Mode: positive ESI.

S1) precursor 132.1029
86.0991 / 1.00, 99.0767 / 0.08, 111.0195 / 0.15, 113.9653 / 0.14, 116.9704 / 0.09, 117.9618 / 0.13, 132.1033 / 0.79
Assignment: Ion formula C6H14NO2+; adduct and structure open. A better scan would help confirm this. Retention 4.1 min.

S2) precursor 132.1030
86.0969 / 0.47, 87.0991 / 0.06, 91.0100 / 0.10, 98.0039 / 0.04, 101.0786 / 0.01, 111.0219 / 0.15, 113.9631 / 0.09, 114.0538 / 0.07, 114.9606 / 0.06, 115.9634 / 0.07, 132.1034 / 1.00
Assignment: Ion formula C6H14NO2+; adduct and structure open. A better scan would help confirm this. Retention 4.1 min.

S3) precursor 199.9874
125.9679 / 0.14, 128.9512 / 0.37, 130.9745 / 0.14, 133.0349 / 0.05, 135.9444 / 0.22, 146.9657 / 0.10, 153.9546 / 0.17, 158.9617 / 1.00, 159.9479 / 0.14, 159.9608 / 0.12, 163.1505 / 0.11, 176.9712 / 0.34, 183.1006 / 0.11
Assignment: Likely inorganic or metal-containing ion. Retention 4.1 min.

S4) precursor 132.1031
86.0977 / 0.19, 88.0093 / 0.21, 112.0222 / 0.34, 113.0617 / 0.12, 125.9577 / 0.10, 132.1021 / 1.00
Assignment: Likely formula C6H13NO2 ([M+H]+, ion C6H14NO2+). Retention 4.2 min.

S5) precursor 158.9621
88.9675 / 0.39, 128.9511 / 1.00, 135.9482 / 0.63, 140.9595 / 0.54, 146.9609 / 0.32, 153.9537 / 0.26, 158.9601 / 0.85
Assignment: Likely inorganic or metal-containing ion. Retention 4.2 min.

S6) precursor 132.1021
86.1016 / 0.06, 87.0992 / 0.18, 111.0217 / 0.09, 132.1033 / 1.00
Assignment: Ion formula probably C6H14NO2+. A better scan would help confirm this. Retention 4.2 min.

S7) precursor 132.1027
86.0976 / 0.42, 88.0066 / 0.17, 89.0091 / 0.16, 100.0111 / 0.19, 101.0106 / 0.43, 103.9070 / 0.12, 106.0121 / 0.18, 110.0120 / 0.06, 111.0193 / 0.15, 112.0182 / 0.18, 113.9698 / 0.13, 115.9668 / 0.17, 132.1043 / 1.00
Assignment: Mass differences fit CH2O2 to 86.0976. Formula: undetermined. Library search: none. Retention 4.2 min.

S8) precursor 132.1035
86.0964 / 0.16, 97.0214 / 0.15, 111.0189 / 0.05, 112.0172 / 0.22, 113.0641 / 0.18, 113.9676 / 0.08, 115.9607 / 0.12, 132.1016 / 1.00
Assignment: Ion formula probably C6H14NO2+. Retention 4.3 min.

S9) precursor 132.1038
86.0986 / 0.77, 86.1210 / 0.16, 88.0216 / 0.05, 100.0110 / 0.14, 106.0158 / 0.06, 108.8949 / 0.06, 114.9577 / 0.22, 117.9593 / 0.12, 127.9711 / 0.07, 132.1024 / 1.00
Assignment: Ion formula probably C6H14NO2+. Retention 4.4 min.
Ranked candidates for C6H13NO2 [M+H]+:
Isoleucine, CCC(C)C(N)C(=O)O 11%
not listed 89%
Peaks:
86.0986 = C5H12N+ (CH2O2 lost)
132.1024 = C6H14NO2+ (precursor)

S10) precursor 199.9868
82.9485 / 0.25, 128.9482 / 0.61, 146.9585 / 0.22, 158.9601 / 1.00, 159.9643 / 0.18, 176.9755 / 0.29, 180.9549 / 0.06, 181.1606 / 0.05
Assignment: Likely inorganic or metal-containing ion. Retention 4.4 min.

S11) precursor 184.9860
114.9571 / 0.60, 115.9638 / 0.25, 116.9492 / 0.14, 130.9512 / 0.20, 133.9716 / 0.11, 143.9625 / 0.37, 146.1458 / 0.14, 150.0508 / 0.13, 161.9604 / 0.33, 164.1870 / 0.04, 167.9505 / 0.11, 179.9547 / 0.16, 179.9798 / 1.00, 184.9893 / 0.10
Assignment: Likely inorganic or metal-containing ion. A better scan would help confirm this. Retention 4.5 min.

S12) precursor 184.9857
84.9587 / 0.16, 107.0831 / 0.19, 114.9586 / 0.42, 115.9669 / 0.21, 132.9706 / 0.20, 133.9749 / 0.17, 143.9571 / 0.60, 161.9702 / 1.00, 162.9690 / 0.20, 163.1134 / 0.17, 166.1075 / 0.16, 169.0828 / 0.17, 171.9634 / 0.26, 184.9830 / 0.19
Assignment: Likely inorganic or metal-containing ion. A better scan would help confirm this. Retention 4.6 min.

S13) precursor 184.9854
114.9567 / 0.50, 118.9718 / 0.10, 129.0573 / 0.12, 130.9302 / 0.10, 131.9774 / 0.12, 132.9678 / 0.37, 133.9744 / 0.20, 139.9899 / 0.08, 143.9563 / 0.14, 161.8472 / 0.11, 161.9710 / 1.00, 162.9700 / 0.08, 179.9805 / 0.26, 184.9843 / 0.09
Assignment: Likely inorganic or metal-containing ion. Retention 4.6 min.

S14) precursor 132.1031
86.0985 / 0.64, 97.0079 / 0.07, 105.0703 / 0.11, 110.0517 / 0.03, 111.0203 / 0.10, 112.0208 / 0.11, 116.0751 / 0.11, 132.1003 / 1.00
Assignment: Formula candidates: C6H14NO2+ 0.17. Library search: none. Retention 4.7 min.

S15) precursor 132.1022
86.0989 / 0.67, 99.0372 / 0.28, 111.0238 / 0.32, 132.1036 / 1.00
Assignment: Ion formula probably C6H14NO2+. Retention 4.7 min.

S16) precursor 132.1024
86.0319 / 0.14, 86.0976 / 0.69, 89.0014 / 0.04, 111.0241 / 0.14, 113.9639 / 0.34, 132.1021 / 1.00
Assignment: Likely formula C6H13NO2 ([M+H]+, ion C6H14NO2+). Class: Carboxylic acids and derivatives. Retention 4.7 min.
Ranked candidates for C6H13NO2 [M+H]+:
Isoleucine, CCC(C)C(N)C(=O)O 26%
Leucine, CC(C)CC(N)C(=O)O 5%
not listed 69%
Peaks:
86.0976 = C5H12N+ (CH2O2 lost)
132.1021 = C6H14NO2+ (precursor)

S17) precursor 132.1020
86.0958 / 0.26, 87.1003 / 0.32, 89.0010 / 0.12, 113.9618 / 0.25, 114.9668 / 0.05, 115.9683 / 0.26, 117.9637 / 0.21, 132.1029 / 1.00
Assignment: Ion formula probably C6H14NO2+. Retention 4.7 min.

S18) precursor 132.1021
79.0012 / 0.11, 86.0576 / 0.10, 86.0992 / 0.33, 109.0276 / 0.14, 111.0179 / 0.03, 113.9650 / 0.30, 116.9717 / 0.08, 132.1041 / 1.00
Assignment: Ion formula probably C6H14NO2+. Retention 4.7 min.

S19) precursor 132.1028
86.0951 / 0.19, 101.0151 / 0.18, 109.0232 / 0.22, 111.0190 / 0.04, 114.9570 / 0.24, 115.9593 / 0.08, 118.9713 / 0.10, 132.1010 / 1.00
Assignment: Likely formula C6H13NO2 ([M+H]+, ion C6H14NO2+). Retention 4.8 min.

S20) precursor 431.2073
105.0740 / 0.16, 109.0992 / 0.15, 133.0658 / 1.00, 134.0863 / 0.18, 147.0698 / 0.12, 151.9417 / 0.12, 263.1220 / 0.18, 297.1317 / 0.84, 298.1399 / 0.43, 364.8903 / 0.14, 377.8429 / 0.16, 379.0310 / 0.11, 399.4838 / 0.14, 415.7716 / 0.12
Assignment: Likely formula C24H30O7 ([M+H]+, ion C24H31O7+). A better scan would help confirm this. Retention 4.8 min.
Peaks:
133.0658 = C9H9O+

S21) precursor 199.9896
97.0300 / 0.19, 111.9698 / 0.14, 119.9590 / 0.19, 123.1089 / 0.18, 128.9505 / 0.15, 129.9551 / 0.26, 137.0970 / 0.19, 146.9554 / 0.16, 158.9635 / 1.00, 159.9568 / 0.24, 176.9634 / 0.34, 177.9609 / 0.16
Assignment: Likely inorganic or metal-containing ion. A better scan would help confirm this. Retention 4.9 min.

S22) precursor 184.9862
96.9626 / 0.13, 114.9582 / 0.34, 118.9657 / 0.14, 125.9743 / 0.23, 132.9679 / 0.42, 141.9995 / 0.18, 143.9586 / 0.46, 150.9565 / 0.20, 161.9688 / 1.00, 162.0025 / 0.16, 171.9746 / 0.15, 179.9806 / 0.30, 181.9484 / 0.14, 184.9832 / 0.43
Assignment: Likely inorganic or metal-containing ion. A better scan would help confirm this. Retention 5.0 min.

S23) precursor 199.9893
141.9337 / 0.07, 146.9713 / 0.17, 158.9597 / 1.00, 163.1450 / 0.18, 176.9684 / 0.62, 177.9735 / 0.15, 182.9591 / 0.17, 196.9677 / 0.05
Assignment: Likely inorganic or metal-containing ion. A better scan would help confirm this. Retention 5.0 min.

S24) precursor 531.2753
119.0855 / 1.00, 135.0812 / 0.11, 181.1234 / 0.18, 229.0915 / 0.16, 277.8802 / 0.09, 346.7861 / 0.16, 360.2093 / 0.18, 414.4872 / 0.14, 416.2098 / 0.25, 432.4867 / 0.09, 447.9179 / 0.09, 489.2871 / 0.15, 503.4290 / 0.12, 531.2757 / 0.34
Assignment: Formula candidates: C29H40KN4O3+ 0.62. If right, neutral C29H40N4O3, [M+K]+. If C29H40KN4O3+: peaks explained: 416.2098 C24H31KN3O+, 181.1234 C11H17O2+, 135.0812 C9H11O+, 119.0855 C9H11+. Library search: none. Retention 5.1 min.

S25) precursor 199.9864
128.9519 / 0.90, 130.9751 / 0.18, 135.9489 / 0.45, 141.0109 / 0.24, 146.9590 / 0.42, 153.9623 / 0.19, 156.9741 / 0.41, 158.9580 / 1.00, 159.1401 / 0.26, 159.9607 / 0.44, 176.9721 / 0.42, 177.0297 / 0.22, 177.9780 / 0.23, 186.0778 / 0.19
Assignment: Likely inorganic or metal-containing ion. A better scan would help confirm this. Retention 5.2 min.

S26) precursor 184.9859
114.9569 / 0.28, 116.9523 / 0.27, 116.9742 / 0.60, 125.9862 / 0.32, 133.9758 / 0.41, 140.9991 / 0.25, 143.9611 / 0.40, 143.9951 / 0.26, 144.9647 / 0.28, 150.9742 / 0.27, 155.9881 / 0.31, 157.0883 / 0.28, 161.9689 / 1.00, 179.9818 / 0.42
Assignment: Likely inorganic or metal-containing ion. A better scan would help confirm this. Retention 5.2 min.

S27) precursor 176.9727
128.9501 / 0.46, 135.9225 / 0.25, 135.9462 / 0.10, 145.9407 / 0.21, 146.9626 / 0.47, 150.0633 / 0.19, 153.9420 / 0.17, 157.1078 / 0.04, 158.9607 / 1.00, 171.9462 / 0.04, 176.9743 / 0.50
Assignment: Likely formula CH6O6P2 ([M+H]+, ion CH7O6P2+). Retention 5.3 min.
Ranked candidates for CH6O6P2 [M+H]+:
Medronic acid, O=P(O)(O)CP(=O)(O)O 49%
not listed 51%
Peaks:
128.9501 = H3O4P2+ (CH4O2 lost)
146.9626 = H5O5P2+ (CH2O lost)
158.9607 = CH5O5P2+ (H2O lost)

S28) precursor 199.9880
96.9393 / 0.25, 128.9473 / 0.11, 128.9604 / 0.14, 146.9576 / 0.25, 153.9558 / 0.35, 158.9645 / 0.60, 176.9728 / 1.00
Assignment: Likely inorganic or metal-containing ion. Retention 5.3 min.

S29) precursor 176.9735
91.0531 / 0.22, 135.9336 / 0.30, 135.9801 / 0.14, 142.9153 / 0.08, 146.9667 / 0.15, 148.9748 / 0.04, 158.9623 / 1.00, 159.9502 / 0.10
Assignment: Tentatively Medronic acid, O=P(O)(O)CP(=O)(O)O (CH6O6P2, [M+H]+). Retention 5.3 min.
Ranked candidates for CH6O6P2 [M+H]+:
Medronic acid, O=P(O)(O)CP(=O)(O)O 52%
not listed 48%
Peaks:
158.9623 = CH5O5P2+ (H2O lost)

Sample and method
Species: Homo sapiens
Acquired on: maXis
Study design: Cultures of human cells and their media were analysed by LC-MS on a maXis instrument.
Preparation in this study: Extraction followed a lab SOP for saliva extraction; LC-MS/MS on a maXis instrument.
Method: maXis
Material: cell culture
Project: Human cell cultures
